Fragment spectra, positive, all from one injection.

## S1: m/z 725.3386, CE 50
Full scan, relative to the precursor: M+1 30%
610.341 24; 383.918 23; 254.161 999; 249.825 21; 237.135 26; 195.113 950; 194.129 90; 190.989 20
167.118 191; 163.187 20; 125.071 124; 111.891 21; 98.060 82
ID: Small ions: 167.118 C9H15N2O+, 125.071 C6H9N2O+, 98.060 C5H8NO+. Retention time: 305 s.

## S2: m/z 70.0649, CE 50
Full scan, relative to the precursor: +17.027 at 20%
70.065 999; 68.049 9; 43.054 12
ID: Losses from the precursor: HCN to 43.054. The ion is C4H8N+. Confidence 0.99. Retention time: 302 s.

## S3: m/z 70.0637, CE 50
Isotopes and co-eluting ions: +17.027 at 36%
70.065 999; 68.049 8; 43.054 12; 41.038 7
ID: Assigned ions: 43.054 C3H7+, 41.038 C3H5+. Best ion formula, uncertain: C4H8N+. Confidence 0.88. Retention time: 303 s.

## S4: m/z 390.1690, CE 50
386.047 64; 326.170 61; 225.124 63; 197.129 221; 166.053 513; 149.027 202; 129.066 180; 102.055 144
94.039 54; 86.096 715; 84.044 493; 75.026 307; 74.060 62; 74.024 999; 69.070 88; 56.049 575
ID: Assigned ions: 166.053 C5H12NO3S+, 86.096 C5H12N+, 74.024 C2H4NO2+, 56.049 C3H6N+. Ion C16H28N3O6S+, likely [M+H]+ of C16H27N3O6S; structure open. Class: Polypeptides. Confidence 0.74. Retention time: 306 s.
Chance of each structure for C16H27N3O6S [M+H]+: CCC(C)C(NC(=O)C1CCC(=O)N1)C(=O)NC(CCS(C)=O)C(=O)O (in silico), p=0.11; CC(C)CC(NC(=O)C1CCC(=O)N1)C(=O)NC(CCS(C)=O)C(=O)O (in silico), p=0.03; not listed, p=0.86

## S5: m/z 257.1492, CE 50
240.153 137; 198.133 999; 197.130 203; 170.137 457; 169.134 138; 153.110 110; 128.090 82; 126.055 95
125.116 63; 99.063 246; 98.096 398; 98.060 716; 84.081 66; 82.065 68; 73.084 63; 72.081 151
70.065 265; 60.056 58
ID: The ion is C12H21N2O4+. This scan alone may not settle the call. The spectrum may be mixed. Retention time: 305 s.

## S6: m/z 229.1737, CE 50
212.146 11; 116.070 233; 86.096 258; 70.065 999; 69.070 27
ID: The ion is C11H22N3O2+. The selected precursor is its M+1 isotope peak. Confidence 0.97. The spectrum may be mixed. Retention time: 302 s.

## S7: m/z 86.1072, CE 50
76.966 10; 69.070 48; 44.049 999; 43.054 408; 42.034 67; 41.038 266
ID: Small ions: 43.054 C3H7+. The spectrum may be mixed. Retention time: 301 s.

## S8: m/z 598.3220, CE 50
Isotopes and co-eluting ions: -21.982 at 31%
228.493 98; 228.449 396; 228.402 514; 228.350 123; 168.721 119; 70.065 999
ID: Best ion formula, uncertain: C29H45N5NaO7+. Another ion of the same compound would help confirm this. Some main peaks are unassigned, so the spectrum may be mixed. Retention time: 303 s.

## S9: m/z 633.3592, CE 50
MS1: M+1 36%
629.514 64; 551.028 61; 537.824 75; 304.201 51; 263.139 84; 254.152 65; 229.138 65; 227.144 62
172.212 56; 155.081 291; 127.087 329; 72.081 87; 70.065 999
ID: Ion C31H49N6O8+, likely [M+H]+ of C31H48N6O8; structure open. Confidence 0.90. Retention time: 304 s.

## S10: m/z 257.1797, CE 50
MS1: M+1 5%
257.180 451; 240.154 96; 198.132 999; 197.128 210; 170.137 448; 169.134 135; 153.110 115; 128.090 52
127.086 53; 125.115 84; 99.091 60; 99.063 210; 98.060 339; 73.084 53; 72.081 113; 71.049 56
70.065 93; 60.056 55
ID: The ion is C11H22N5O2+. The selected precursor is its M+1 isotope peak. Retention time: 302 s.

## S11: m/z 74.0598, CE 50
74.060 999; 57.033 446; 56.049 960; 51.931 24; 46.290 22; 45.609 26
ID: Losses from the precursor: NH3 to 57.033, H2O to 56.049. Fragment formulas: 57.033 C3H5O+, 56.049 C3H6N+. Ion C3H8NO+, likely [M+H]+ of C3H7NO; structure open. Confidence 0.92. Retention time: 302 s.
Chance of each structure for C3H7NO [M+H]+: Aminoacetone, CC(=O)CN, p=0.37; Propanamide, CCC(N)=O, p=0.08; not listed, p=0.55

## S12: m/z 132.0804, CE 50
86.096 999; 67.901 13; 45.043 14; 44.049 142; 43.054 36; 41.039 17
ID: Best ion formula, uncertain: C9H10N+. Some main peaks are unassigned, so the spectrum may be mixed. The spectrum may be mixed. Retention time: 302 s.

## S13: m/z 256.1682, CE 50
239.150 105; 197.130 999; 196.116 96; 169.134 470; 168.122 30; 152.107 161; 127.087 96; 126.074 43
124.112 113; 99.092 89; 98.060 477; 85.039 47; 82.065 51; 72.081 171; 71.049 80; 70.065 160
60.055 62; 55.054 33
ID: Small ions: 152.107 C9H14NO+, 124.112 C8H14N+, 98.060 C5H8NO+, 72.081 C4H10N+, 70.065 C4H8N+. The spectrum may be mixed. Retention time: 305 s.

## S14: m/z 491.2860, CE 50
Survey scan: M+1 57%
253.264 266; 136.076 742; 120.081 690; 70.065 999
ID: Best ion formula, uncertain: C25H39N4O6+. The call may need more than this one scan. Confidence 0.74. Retention time: 303 s.
Chance of each structure for C25H38N4O6 [M+H]+: tyrosyl-l-valyl-l-prolyl-l-leucine, CC(C)CC(NC(=O)C1CCCN1C(=O)C(NC(=O)C(N)Cc1ccc(O)cc1)C(C)C)C(=O)O, p=0.11; not listed, p=0.89

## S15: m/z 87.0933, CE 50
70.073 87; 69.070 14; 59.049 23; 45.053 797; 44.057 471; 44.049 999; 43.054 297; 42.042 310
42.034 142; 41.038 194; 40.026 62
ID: Possibly a dimer of the ion at 44.049. Small ions: 44.049 C2H6N+, 43.054 C3H7+, 42.034 C2H4N+, 41.038 C3H5+. The spectrum may be mixed. Retention time: 301 s.

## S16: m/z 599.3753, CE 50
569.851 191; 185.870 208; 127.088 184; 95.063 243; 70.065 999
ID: Best ion formula, uncertain: C28H51N6O8+. This scan alone may not settle the call. Confidence 0.71. Retention time: 305 s.

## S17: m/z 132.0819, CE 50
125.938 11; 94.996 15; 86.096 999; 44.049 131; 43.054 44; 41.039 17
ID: No confident match or formula. The spectrum may be mixed. Retention time: 301 s.

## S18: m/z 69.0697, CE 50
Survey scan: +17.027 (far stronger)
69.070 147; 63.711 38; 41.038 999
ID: Losses from the precursor: C2H4 to 41.038. The ion is C5H9+. This scan alone may not settle the call. Confidence 0.93. Retention time: 306 s.

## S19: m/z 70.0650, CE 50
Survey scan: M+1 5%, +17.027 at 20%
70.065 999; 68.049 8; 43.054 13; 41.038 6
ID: Losses from the precursor: HCN to 43.054. The ion is C4H8N+. Confidence 0.99. Retention time: 306 s.

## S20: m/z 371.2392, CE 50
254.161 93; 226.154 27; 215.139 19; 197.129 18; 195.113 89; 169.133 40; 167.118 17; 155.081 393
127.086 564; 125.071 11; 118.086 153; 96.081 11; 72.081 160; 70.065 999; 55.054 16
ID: Small ions: 155.081 C7H11N2O2+, 127.086 C6H11N2O+, 118.086 C5H12NO2+, 72.081 C4H10N+, 70.065 C4H8N+. Formula candidates: C16H31N6O4+, score 0.19. The spectrum may be mixed. Retention time: 306 s.

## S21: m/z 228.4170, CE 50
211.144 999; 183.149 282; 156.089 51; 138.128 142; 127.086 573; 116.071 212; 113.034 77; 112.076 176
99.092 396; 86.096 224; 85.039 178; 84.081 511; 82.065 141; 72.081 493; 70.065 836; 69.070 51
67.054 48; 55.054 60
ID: Unassigned. The spectrum may be mixed. Retention time: 305 s.

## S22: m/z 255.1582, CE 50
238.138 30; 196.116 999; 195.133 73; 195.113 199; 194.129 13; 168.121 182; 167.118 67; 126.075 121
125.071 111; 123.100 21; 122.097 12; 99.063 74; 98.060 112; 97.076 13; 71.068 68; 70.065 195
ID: Small ions: 70.065 C4H8N+. The spectrum may be mixed. Retention time: 304 s.

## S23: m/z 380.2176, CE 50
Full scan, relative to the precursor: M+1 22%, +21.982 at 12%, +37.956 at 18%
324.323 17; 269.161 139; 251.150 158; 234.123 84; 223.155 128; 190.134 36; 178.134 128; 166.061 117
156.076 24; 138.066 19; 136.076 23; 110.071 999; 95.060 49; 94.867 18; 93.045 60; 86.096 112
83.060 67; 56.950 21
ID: Fragment formulas: 178.134 C10H16N3+, 166.061 C7H8N3O2+, 110.071 C5H8N3+. Best ion formula, uncertain: C19H30N3O5+. Confidence 0.58. Retention time: 301 s.

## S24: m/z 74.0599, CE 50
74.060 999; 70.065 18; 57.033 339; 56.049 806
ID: Losses from the precursor: NH3 to 57.033, H2O to 56.049. Assigned ions: 57.033 C3H5O+, 56.049 C3H6N+. Ion C3H8NO+, likely [M+H]+ of C3H7NO; structure open. Confidence 0.92. Retention time: 307 s.
Chance of each structure for C3H7NO [M+H]+: Aminoacetone, CC(=O)CN, p=0.32; not listed, p=0.68

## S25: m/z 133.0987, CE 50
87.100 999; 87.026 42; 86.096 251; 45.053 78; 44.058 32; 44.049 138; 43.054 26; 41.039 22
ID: Small ions: 86.096 C5H12N+, 44.049 C2H6N+. The spectrum may be mixed. Retention time: 302 s.

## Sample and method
Organism or sample type: Escherichia coli
Acquired on: Thermo Orbitrap Exploris 240
This injection: material: culture supernatant; time: 2 h; dose: 4x MIC; strain: clinical isolate; timepoint: 2h; sample source: E coli bacteria medium supernatant
Dataset: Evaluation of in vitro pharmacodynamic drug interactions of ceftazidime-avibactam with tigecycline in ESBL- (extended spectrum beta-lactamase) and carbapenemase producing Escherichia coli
